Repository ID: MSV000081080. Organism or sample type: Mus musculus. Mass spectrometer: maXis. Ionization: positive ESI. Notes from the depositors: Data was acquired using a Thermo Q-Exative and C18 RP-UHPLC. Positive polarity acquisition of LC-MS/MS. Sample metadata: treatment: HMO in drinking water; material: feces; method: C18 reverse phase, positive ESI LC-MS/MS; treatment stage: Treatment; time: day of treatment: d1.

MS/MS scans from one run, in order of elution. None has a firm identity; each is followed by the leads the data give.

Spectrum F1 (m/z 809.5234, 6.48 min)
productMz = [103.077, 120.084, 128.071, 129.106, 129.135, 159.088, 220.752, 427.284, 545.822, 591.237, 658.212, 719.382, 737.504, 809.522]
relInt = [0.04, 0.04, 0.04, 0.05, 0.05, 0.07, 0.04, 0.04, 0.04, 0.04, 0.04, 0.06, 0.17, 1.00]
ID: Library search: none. No formula scored well. By mass alone: 103.077 C5H11O2+.

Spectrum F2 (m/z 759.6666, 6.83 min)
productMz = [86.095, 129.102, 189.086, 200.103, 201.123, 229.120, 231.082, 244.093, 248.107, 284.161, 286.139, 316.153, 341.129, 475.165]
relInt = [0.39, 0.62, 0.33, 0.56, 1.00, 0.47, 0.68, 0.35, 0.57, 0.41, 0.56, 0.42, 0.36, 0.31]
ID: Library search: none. No formula scored well. By mass alone: 86.095 C5H12N+. Commonly read as 86.095 (leucine or isoleucine immonium), though other structures fit.

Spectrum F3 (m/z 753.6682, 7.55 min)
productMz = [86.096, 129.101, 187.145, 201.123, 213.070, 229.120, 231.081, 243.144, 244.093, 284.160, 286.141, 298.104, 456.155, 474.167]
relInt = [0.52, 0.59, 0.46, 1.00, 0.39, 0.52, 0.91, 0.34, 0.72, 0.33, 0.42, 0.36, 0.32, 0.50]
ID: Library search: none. No formula scored well. By mass alone: 86.096 C5H12N+. Commonly read as 86.096 (leucine or isoleucine immonium), though other structures fit.

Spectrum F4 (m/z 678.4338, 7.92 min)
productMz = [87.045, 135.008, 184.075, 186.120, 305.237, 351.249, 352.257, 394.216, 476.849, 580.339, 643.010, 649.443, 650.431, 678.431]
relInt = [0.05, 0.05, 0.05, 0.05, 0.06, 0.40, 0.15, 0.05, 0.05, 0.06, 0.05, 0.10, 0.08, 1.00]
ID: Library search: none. No formula scored well. By mass alone: 87.045 C4H7O2+.

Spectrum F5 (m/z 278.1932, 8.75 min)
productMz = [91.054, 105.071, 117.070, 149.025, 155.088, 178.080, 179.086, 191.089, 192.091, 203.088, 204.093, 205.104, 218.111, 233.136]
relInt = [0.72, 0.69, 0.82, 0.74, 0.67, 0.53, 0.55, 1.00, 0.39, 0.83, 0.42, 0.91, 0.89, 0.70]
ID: Composition C20H24N+; not identified further. A better scan would help confirm this. Some main peaks are unassigned, so the spectrum may be mixed.

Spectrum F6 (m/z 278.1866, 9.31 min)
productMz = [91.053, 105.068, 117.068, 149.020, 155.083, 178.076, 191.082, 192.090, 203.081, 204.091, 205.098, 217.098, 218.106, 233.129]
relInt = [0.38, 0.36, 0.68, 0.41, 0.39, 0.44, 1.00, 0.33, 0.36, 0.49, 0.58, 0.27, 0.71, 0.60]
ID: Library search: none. No formula scored well. Losses from the precursor: C2H7N to 233.129.

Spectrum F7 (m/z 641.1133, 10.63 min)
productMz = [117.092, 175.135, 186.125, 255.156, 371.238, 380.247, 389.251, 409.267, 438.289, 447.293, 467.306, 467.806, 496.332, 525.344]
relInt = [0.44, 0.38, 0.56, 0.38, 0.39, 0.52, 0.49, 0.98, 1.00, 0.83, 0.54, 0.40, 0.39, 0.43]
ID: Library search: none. No formula scored well. By mass alone: 117.092 C6H13O2+.

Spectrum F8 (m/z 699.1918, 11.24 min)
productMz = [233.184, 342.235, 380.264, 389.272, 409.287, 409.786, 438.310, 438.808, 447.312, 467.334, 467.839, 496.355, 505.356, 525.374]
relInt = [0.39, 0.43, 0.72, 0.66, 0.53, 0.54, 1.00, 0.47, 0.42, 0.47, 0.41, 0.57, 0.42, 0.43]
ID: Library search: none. No formula scored well.
